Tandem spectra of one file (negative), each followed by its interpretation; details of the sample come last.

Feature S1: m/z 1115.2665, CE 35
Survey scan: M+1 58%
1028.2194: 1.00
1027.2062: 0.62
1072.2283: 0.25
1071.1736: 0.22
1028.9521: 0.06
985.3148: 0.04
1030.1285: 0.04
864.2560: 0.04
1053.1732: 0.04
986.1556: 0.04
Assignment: Best ion formula, uncertain: C54H51O26-. This ion alone may not settle the call. tR 3597 s.

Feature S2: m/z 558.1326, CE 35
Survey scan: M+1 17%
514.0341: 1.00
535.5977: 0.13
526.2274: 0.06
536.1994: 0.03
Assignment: Best ion formula, uncertain: C27H25O13-. What was isolated is the M+1 isotope of that ion. tR 3620 s.

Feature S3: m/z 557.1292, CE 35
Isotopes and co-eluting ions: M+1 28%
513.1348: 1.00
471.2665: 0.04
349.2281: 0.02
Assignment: Best ion formula, uncertain: C27H25O13-. A better scan would help confirm this. tR 3674 s.

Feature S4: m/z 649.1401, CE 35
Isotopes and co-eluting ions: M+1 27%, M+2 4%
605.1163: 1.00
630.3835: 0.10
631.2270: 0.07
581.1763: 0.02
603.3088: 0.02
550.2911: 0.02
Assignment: Tentative formulas, best first: C29H29O17- (score 0.46, explains 28%). tR 3596 s.

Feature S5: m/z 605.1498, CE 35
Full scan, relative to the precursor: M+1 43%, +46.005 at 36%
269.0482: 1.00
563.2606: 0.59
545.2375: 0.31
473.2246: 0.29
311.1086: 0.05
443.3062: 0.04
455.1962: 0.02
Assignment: Best ion formula, uncertain: C28H29O15-. A better scan would help confirm this. Much of the strong signal is not assigned to this ion. tR 3579 s.

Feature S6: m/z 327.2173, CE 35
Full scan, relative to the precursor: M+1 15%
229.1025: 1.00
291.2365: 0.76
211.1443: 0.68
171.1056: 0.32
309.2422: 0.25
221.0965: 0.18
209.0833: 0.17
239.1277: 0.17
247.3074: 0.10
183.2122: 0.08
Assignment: Best ion formula, uncertain: C18H31O5-. Much of the strong signal is not assigned to this ion. tR 3553 s.

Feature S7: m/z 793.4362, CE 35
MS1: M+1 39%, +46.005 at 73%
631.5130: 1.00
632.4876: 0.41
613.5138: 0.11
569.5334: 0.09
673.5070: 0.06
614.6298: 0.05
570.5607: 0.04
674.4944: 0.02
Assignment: Best ion formula, uncertain: C42H65O14-. This ion alone may not settle the call. Much of the strong signal is not assigned to this ion. tR 3689 s.

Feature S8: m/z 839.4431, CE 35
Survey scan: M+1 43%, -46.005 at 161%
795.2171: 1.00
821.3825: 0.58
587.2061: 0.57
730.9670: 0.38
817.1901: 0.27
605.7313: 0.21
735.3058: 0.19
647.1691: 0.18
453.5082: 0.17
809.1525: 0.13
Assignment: Best ion formula, uncertain: C43H67O16-. Much of the strong signal is not assigned to this ion. tR 3685 s.

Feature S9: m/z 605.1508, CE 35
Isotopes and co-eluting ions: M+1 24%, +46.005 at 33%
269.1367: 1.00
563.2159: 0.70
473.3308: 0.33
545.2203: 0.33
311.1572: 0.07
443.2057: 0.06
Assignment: Composition C28H29O15-; not identified further. A better scan would help confirm this. Much of the strong signal is not assigned to this ion. tR 3650 s.

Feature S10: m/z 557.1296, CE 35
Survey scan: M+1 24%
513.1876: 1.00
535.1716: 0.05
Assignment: Best ion formula, uncertain: C27H25O13-. A better scan would help confirm this. Much of the strong signal is not assigned to this ion. tR 3622 s.

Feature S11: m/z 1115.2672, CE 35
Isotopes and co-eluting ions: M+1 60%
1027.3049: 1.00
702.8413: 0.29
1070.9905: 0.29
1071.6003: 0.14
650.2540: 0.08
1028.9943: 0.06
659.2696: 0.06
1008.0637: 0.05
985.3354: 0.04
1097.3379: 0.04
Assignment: Best ion formula, uncertain: C54H51O26-. This ion alone may not settle the call. Much of the strong signal is not assigned to this ion. tR 3622 s.

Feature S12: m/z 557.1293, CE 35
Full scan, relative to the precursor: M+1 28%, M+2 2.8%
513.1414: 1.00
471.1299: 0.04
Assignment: Precursor loses CO2 to 513.1414. Tentative formulas, best first: C27H25O13- (score 0.86, explains 72%). The first would be C27H26O13 as [M-H]-. tR 3651 s.

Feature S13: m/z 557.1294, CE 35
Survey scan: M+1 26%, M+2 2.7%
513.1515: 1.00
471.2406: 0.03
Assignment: Best ion formula, uncertain: C27H25O13-. A better scan would help confirm this. Much of the strong signal is not assigned to this ion. tR 3601 s.

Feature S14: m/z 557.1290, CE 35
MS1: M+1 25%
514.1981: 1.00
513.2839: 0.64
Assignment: Best ion formula, uncertain: C27H25O13-. A better scan would help confirm this. Much of the strong signal is not assigned to this ion. tR 3558 s.

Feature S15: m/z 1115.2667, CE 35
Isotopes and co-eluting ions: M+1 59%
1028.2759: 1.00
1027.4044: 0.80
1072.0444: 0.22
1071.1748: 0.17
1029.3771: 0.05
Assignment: Best ion formula, uncertain: C54H51O26-. This ion alone may not settle the call. Much of the strong signal is not assigned to this ion. tR 3568 s.

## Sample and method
Listed for the study as a whole: Petroselinum crispum, blank sample
Instrument: LTQ-FT (Thermo Fisher Scientific)
Sample: organism: Petroselinum crispum; tissue: shoot; cultivar: Paramount
Study: LC-MS analysis of parsley
Repository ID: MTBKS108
